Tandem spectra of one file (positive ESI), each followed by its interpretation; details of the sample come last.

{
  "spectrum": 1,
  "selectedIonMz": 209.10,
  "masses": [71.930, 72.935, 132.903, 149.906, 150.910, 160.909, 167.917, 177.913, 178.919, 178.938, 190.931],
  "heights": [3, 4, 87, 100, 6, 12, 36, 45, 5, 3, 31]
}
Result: Reads as inorganic or metal-containing ion. RT 19.5 min.

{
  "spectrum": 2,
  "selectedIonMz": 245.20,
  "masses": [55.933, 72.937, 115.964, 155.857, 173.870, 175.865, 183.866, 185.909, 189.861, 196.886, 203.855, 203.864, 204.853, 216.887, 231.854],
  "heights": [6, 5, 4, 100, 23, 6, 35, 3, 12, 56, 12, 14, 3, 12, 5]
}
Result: Reads as inorganic or metal-containing ion. A better scan would help confirm this. RT 19.5 min.

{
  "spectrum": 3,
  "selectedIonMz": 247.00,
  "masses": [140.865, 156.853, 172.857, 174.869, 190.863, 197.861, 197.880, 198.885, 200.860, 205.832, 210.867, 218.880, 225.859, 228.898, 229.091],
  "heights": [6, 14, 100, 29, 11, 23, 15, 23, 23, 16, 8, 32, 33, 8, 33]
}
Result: Reads as inorganic or metal-containing ion. A better scan would help confirm this. RT 19.5 min.

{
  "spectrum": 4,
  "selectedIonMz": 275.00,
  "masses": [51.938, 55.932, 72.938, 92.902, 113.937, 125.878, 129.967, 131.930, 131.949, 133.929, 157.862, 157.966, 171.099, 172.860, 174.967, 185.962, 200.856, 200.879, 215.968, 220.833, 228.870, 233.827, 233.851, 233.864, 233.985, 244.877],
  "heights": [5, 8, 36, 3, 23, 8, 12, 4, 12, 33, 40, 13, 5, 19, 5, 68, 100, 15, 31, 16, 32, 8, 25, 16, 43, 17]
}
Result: Reads as inorganic or metal-containing ion. A better scan would help confirm this. RT 19.5 min.

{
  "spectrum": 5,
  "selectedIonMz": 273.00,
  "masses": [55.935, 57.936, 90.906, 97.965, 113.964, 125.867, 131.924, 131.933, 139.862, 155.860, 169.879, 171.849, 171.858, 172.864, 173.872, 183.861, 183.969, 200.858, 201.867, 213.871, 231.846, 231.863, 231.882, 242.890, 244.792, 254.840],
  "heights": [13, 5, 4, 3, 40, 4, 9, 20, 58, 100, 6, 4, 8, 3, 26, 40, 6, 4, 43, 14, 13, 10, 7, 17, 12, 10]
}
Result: Reads as inorganic or metal-containing ion. A better scan would help confirm this. RT 19.5 min.

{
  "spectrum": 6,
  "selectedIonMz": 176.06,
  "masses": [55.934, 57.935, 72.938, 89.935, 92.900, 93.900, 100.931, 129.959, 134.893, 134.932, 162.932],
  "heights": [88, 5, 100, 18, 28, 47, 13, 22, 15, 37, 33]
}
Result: Reads as inorganic or metal-containing ion. RT 19.5 min.

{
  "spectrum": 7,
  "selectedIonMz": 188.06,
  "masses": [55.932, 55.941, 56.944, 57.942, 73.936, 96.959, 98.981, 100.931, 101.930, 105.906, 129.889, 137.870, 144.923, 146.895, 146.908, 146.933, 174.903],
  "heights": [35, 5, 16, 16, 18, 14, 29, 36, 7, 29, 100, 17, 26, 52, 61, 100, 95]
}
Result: Reads as inorganic or metal-containing ion. A better scan would help confirm this. RT 19.5 min.

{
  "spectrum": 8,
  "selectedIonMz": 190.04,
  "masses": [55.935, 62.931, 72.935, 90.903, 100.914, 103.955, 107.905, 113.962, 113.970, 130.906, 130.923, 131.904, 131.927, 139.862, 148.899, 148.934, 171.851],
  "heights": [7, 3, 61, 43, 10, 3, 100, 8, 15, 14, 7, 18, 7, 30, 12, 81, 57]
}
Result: Reads as inorganic or metal-containing ion. RT 19.5 min.

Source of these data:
Organism or sample type: Mus musculus
Acquired on: ABI Sciex 5600 TripleTOF
Sample metadata: genotype: wild type; treatment: none (chow diet); material: serum; chromatography: Reversed phase; ACQUITY UPLC BEH C18 (100 x 2.1mm,1.7um)
Data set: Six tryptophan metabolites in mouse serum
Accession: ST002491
